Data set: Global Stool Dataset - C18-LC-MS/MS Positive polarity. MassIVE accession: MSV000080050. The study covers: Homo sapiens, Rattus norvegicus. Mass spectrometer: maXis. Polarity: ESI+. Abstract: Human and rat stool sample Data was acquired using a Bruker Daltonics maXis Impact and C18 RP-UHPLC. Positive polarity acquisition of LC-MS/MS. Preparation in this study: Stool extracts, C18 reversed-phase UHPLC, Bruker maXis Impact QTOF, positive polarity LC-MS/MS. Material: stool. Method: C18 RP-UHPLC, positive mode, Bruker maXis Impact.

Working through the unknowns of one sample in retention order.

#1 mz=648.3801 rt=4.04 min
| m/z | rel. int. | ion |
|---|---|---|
| 99.0437 | 14 | C5H7O2+ |
| 111.0426 | 15 |  |
| 133.0856 | 100 | C6H13O3+ |
| 155.0687 | 34 | C8H11O3+ |
| 177.1097 | 42 |  |
| 239.1481 | 15 | C10H23O6+ |
| 261.1302 | 16 |  |
| 287.1474 | 16 | C14H23O6+ |
| 305.1564 | 25 |  |
| 631.3527 | 37 | C28H55O15+ (loss of NH3) |
Assignment: Likely formula C28H54O15 ([M+NH4]+, ion C28H58NO15+). Confidence 0.87.
Candidates for C28H54O15 [M+NH4]+, with the chance of each: OCCOCCOCCOCCOCCOCCOC1COC2C(OCCOCCOCCOCCOCCO)COC12 (in silico) (0.08); O=C(O)CCCCC(=O)OCCOCCOCCOCCOCCOCCOCCOCCOCCOCCOCCO (0.05); none of these (0.87)

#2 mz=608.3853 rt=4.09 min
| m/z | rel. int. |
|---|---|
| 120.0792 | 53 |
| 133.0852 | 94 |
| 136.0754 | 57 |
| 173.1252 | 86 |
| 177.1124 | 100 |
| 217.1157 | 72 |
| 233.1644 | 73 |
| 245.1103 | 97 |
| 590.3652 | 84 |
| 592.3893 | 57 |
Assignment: Ion formula probably C26H58NO14+. A better scan would help confirm this.

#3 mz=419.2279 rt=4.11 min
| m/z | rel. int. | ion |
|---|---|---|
| 110.0698 | 13 |  |
| 142.1217 | 18 | C8H16NO+ |
| 144.0765 | 14 | C5H10N3O2+ |
| 152.1075 | 21 | C9H14NO+ |
| 159.0912 | 13 | C10H11N2+ |
| 187.1436 | 50 | C9H19N2O2+ |
| 188.0700 | 100 | C11H10NO2+ |
| 205.0954 | 37 | C11H13N2O2+ |
| 306.1397 | 26 |  |
| 316.1410 | 12 | C17H20N2O4+• |
Assignment: Likely formula C21H30N4O5 ([M+H]+, ion C21H31N4O5+). Confidence 0.80.
Candidates for C21H30N4O5 [M+H]+, with the chance of each: CC(C)CC(NC(=O)C(N)C(C)O)C(=O)NC(Cc1c[nH]c2ccccc12)C(=O)O (0.14); CCC(C)C(NC(=O)C(N)C(C)O)C(=O)NC(Cc1c[nH]c2ccccc12)C(=O)O (0.06); CC(C)CC(N)C(=O)NC(C(=O)NC(Cc1c[nH]c2ccccc12)C(=O)O)C(C)O (0.06); CC(C)CC(N)C(=O)NC(CCO)C(=O)NC(Cc1c[nH]c2ccccc12)C(=O)O (in silico) (0.04); none of these (0.70)

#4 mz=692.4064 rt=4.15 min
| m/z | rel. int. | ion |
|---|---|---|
| 99.0444 | 18 | C5H7O2+ |
| 111.0438 | 21 | C6H7O2+ |
| 133.0853 | 100 | C6H13O3+ |
| 155.0702 | 61 | C8H11O3+ |
| 173.0786 | 20 |  |
| 177.1106 | 46 | C8H17O4+ |
| 199.0947 | 33 | C10H15O4+ |
| 261.1350 | 19 | C15H19NO3+• |
| 675.3777 | 58 | C30H59O16+ (loss of NH3) |
| 676.3810 | 21 |  |
Assignment: Ion formula probably C30H62NO16+. Confidence 0.52.

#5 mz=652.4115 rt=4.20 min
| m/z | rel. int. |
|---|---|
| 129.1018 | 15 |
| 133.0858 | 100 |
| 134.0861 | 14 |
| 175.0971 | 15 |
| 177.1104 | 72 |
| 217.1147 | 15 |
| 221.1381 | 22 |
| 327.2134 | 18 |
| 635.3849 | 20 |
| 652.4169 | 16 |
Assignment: [M+NH4]+ of C28H58O15, probably HO-PEG14-OH, OCCOCCOCCOCCOCCOCCOCCOCCOCCOCCOCCOCCOCCOCCO.

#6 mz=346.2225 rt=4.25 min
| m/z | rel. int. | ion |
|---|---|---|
| 121.1000 | 25 | C9H13+ |
| 139.1113 | 97 | C9H15O+ |
| 140.1150 | 23 |  |
| 144.1014 | 48 | C7H14NO2+ |
| 185.1155 | 92 | C10H17O3+ |
| 203.1260 | 71 | C10H19O4+ |
| 241.1414 | 35 | C13H21O4+ |
| 269.1376 | 40 | C14H21O5+ (loss of C3H11NO) |
| 287.1458 | 22 |  |
| 346.2224 | 100 | C17H32NO6+ precursor |
Assignment: Likely the lipid CAR 10:1;O2 (C17H31NO6, [M+H]+). Confidence 0.71.

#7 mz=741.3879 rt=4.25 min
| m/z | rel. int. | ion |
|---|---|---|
| 133.0884 | 1 |  |
| 136.0757 | 2 | C8H10NO+ |
| 159.0934 | 1 |  |
| 249.1600 | 1 | C14H21N2O2+ |
| 260.1361 | 1 |  |
| 277.1543 | 1 | C15H21N2O3+ |
| 288.1326 | 2 | C15H18N3O3+ |
| 378.2040 | 2 |  |
| 724.4256 | 1 |  |
| 741.3885 | 100 | C36H53N8O9+ precursor |
Assignment: Ion formula probably C36H53N8O9+. A better scan would help confirm this. Confidence 0.63.
Candidates for C36H52N8O9 [M+H]+, with the chance of each: CCC(C)C(NC(=O)C1CCCN1C(=O)CNC(=O)C1CCCN1C(=O)C(N)Cc1ccccc1)C(=O)N1CCCC1C(=O)NC(CC(N)=O)C(=O)O (0.36); none of these (0.64)

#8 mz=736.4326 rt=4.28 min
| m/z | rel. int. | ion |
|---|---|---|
| 133.0857 | 100 | C6H13O3+ |
| 136.0739 | 24 |  |
| 155.0702 | 38 | C8H11O3+ |
| 173.0912 | 49 |  |
| 175.0971 | 22 |  |
| 177.1119 | 54 | C8H17O4+ |
| 261.1300 | 20 |  |
| 357.1798 | 20 |  |
| 719.4012 | 50 | C32H63O17+ (loss of NH3) |
| 720.4125 | 36 |  |
Assignment: Likely formula C32H62O17 ([M+NH4]+, ion C32H66NO17+). A better scan would help confirm this. Confidence 0.85.

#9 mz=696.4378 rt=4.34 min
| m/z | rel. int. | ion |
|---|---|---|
| 120.0767 | 37 |  |
| 133.0858 | 100 | C6H13O3+ |
| 159.0885 | 32 |  |
| 173.1267 | 34 |  |
| 177.1121 | 81 | C8H17O4+ |
| 201.1243 | 33 |  |
| 280.1545 | 33 | C15H22NO4+ |
| 298.1285 | 30 | C14H20NO6+ |
| 347.1544 | 34 | C12H27O11+ |
| 679.4105 | 32 | C30H63O16+ (loss of NH3) |
Assignment: Ion formula probably C30H66NO16+. Confidence 0.58.

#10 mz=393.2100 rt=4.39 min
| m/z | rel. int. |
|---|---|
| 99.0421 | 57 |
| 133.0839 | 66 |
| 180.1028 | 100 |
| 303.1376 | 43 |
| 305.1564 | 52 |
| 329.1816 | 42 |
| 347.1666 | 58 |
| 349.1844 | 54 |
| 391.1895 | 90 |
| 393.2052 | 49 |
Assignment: Ion formula probably C16H34NaO9+. A better scan would help confirm this. Some main peaks are unassigned, so the spectrum may be mixed.

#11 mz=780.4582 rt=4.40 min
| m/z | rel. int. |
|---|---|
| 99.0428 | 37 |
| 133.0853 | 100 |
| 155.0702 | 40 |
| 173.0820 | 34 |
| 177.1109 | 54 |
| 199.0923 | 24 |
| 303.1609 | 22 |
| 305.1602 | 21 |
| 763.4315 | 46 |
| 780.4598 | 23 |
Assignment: Precursor loses NH3 to 763.4315. Low-mass fragments fit 155.0702 C8H11O3+.

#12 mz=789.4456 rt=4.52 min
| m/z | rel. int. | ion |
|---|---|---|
| 120.0811 | 10 | C8H10N+ |
| 126.0550 | 7 | C6H8NO2+ |
| 136.0750 | 9 | C8H10NO+ |
| 173.0944 | 6 | C10H11N3+• |
| 215.1388 | 6 | C10H19N2O3+ |
| 297.1873 | 6 | C9H25N6O5+ |
| 409.1761 | 6 |  |
| 786.4148 | 5 |  |
| 787.4310 | 9 |  |
| 789.4452 | 100 | C38H61N8O10+ precursor |
Assignment: Ion formula probably C38H61N8O10+. A better scan would help confirm this. Confidence 0.73.

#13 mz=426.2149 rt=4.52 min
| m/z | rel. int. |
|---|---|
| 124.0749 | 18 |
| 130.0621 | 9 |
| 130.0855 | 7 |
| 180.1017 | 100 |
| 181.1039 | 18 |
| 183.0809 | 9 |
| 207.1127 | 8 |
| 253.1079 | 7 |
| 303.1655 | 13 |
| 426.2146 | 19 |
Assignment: Formula candidates: C18H36NO8S+, score 0.20.

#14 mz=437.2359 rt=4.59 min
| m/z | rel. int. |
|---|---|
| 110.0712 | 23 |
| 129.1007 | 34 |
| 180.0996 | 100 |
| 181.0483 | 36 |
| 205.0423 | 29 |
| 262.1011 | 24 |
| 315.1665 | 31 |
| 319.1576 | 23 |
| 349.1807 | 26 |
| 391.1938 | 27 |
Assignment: Precursor loses C2H6O to 391.1938.

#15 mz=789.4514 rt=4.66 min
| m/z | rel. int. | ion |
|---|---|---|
| 136.0751 | 29 | C8H10NO+ |
| 214.1537 | 23 | C10H20N3O2+ |
| 215.1375 | 100 | C10H19N2O3+ |
| 242.1493 | 30 | C11H20N3O3+ |
| 299.1702 | 34 |  |
| 367.2323 | 34 |  |
| 378.2024 | 34 |  |
| 395.2304 | 27 |  |
| 412.2551 | 51 |  |
| 575.3196 | 48 |  |
Assignment: Likely formula C38H60N8O10 ([M+H]+, ion C38H61N8O10+). Confidence 0.79.
